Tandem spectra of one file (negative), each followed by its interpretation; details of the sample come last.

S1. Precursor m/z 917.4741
293.2122 100 C18H29O3-
71.0138 81 C3H3O2-
209.1182 55 C12H17O3-
225.1132 51 C12H17O4-
397.1346 51 C15H25O12-
171.1028 41 C9H15O3-
201.1133 38 C10H17O4-
89.0244 27 C3H5O3-
101.0244 26 C4H5O3-
207.1024 25 C12H15O3-
415.1454 21 C15H27O13-
291.1967 19 C18H27O3-
113.0245 18 C5H5O3-
309.2066 17
Best ion formula, uncertain: C45H73O19-. Energy setting: 27.5.

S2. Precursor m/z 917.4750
293.2121 100 C18H29O3-
71.0138 72 C3H3O2-
397.1349 38 C15H25O12-
225.1132 35 C12H17O4-
171.1027 30 C9H15O3-
209.1184 26 C12H17O3-
201.1130 26 C10H17O4-
101.0245 19 C4H5O3-
89.0244 18 C3H5O3-
207.1024 18 C12H15O3-
415.1458 18 C15H27O13-
291.1968 14 C18H27O3-
113.0244 10 C5H5O3-
125.0243 9 C6H5O3-
Best ion formula, uncertain: C45H73O19-. Energy setting: 27.5.

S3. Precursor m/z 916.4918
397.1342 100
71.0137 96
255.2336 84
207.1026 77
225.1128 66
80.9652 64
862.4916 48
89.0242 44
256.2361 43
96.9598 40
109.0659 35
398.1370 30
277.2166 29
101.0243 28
Small ions: 109.0659 C7H9O-, 101.0243 C4H5O3-, 89.0242 C3H5O3-, 71.0137 C3H3O2-. Commonly read as 89.0242 (lactate), though other structures fit. Energy setting: 27.5.

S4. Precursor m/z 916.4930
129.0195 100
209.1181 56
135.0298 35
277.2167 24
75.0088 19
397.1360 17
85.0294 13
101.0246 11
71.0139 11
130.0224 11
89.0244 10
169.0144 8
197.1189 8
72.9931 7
Small ions: 129.0195 C5H5O4-, 101.0246 C4H5O3-, 89.0244 C3H5O3-, 85.0294 C4H5O2-, 75.0088 C2H3O3-, 72.9931 C2HO3-, 71.0139 C3H3O2-. Energy setting: 27.5.

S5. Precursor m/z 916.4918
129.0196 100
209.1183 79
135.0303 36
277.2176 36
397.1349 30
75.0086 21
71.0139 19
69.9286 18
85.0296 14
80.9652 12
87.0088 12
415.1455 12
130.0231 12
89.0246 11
Small ions: 129.0196 C5H5O4-, 89.0246 C3H5O3-, 87.0088 C3H3O3-, 85.0296 C4H5O2-, 75.0086 C2H3O3-, 71.0139 C3H3O2-. Energy setting: 27.5.

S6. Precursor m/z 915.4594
209.1182 100 C12H17O3-
207.1026 46 C12H15O3-
397.1351 42 C15H25O12-
309.2071 36 C18H29O4-
307.1916 28 C18H27O4-
71.0138 28 C3H3O2-
915.4594 28 C45H71O19- (precursor)
289.1811 27 C18H25O3-
225.1132 25 C12H17O4-
89.0245 22 C3H5O3-
197.1182 22 C11H17O3-
109.0659 17 C7H9O-
163.1129 17 C11H15O-
415.1458 17 C15H27O13-
Best ion formula, uncertain: C45H71O19-. Energy setting: 27.5.

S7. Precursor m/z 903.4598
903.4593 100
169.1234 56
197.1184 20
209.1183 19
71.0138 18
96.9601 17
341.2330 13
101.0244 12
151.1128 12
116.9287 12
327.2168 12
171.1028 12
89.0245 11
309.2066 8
Small ions: 171.1028 C9H15O3-, 169.1234 C10H17O2-, 151.1128 C10H15O-, 101.0244 C4H5O3-, 89.0245 C3H5O3-, 71.0138 C3H3O2-. Commonly read as 89.0245 (lactate), though other structures fit. Energy setting: 27.5.

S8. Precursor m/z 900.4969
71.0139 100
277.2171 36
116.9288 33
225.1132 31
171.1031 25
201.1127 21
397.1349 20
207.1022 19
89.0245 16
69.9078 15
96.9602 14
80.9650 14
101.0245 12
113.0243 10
Small ions: 171.1031 C9H15O3-, 113.0243 C5H5O3-, 101.0245 C4H5O3-, 89.0245 C3H5O3-, 71.0139 C3H3O2-. Commonly read as 89.0245 (lactate), though other structures fit. Energy setting: 27.5.

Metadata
Organism listed for the study: Toxicodendron succedaneum
Mass spectrometer: Q Exactive
Study: Reference metabolome of Toxicodendron succedaneum, several tissues, redundant spectra removed
